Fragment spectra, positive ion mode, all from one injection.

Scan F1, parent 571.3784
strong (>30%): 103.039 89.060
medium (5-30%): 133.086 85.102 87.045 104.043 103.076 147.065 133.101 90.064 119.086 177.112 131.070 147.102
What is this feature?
Composition C38H51O4+; not identified further. This scan alone may not settle the call. (p = 0.95). Elutes at 10.8 min.
Peak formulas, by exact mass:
  147.102 C7H15O3+
  147.065 C6H11O4+
  131.070 C6H11O3+
  119.086 C9H11+
  103.076 C5H11O2+
  103.039 C4H7O3+
  87.045 C4H7O2+
  85.102 C6H13+

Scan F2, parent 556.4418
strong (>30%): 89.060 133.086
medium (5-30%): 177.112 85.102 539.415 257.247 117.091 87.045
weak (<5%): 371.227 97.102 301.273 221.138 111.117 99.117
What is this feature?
[M+NH4]+ of C28H58O9; a weak lead is Octaethylene glycol monododecyl ether, CCCCCCCCCCCCOCCOCCOCCOCCOCCOCCOCCOCCO or something close to it. Class: Organooxygen compounds. (p = 0.58). Elutes at 10.8 min.
Structure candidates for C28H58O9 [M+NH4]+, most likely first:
  0.58 Octaethylene glycol monododecyl ether, CCCCCCCCCCCCOCCOCCOCCOCCOCCOCCOCCOCCO
  0.42 other
Peak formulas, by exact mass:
  539.415 C28H59O9+ (NH3 lost)
  371.227 C16H35O9+
  301.273 C18H37O3+
  257.247 C16H33O2+
  177.112 C8H17O4+
  117.091 C6H13O2+
  97.102 C7H13+
  89.060 C4H9O2+
  87.045 C4H7O2+
  85.102 C6H13+

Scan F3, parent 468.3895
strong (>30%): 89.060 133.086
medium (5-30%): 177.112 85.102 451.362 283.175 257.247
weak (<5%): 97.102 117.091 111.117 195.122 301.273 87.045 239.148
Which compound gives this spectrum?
Likely formula C24H50O7 ([M+NH4]+, ion C24H54NO7+). (p = 0.82). Elutes at 10.9 min.
Structure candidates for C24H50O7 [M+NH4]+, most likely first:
  0.38 Hexaethylene glycol monododecyl ether, CCCCCCCCCCCCOCCOCCOCCOCCOCCOCCO
  0.05 CCCCCCCCCCC(C)OCCOCCOCCOCCOCCOCCO (in silico)
  0.57 other
Peak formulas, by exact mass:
  451.362 C24H51O7+ (NH3 lost)
  283.175 C12H27O7+
  257.247 C16H33O2+
  97.102 C7H13+
  85.102 C6H13+

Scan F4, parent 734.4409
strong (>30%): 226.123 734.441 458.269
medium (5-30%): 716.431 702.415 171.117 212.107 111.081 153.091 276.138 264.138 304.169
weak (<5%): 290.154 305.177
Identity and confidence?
Small ions: 171.117 C13H15+, 111.081 C7H11O+. Tentative formulas, best first: C47H60NO6+ (score 0.35, explains 97%). Elutes at 10.8 min.

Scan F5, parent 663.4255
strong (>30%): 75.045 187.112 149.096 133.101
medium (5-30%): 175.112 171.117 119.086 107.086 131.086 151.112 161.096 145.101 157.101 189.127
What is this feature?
Small ions: 171.117 C13H15+, 157.101 C12H13+, 151.112 C10H15O+, 131.086 C10H11+, 119.086 C9H11+, 107.086 C8H11+. Elutes at 10.8 min.

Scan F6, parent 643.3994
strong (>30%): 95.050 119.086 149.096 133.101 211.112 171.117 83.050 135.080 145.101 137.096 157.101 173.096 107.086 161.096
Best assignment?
Tentative formulas, best first: C41H55O6+ (score 0.83, explains 100%). If right, neutral C41H54O6, [M+H]+. Assuming C41H55O6+: assigned ions: 211.112 C15H15O+, 173.096 C12H13O+, 171.117 C13H15+, 161.096 C11H13O+, 157.101 C12H13+, 137.096 C9H13O+, 119.086 C9H11+, 107.086 C8H11+, 95.050 C6H7O+, 83.050 C5H7O+. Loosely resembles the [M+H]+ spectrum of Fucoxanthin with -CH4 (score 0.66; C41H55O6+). Elutes at 10.8 min.

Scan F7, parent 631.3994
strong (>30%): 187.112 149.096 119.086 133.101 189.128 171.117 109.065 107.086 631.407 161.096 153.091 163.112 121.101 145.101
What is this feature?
Tentative composition C40H55O6+. (p = 0.52). Elutes at 10.8 min.
Peak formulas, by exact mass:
  189.128 C13H17O+
  187.112 C13H15O+
  171.117 C13H15+
  163.112 C11H15O+
  161.096 C11H13O+
  153.091 C9H13O2+
  119.086 C9H11+
  109.065 C7H9O+
  107.086 C8H11+

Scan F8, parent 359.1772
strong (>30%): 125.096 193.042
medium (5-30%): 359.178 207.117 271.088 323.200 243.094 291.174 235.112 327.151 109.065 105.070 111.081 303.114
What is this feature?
Neutral losses: CH4O to 327.151, HCl to 323.200, C4H8 to 303.114. Tentative formulas, best first: C22H28ClO2+ (score 0.51, explains 92%). Assuming C22H28ClO2+: fragment formulas: 327.151 C21H24ClO+, 323.200 C22H27O2+, 303.114 C18H20ClO2+, 291.174 C21H23O+, 271.088 C17H16ClO+, 243.094 C16H16Cl+, 207.117 C16H15+, 193.042 C11H10ClO+, 125.096 C8H13O+, 111.081 C7H11O+, 109.065 C7H9O+, 105.070 C8H9+. Elutes at 10.8 min.

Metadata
Species named by the depositors: Bacillariophyta
Instrument: Q Exactive
Preparation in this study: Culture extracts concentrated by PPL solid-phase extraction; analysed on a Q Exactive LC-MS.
This injection: extract: PPL solid-phase extraction
Dataset: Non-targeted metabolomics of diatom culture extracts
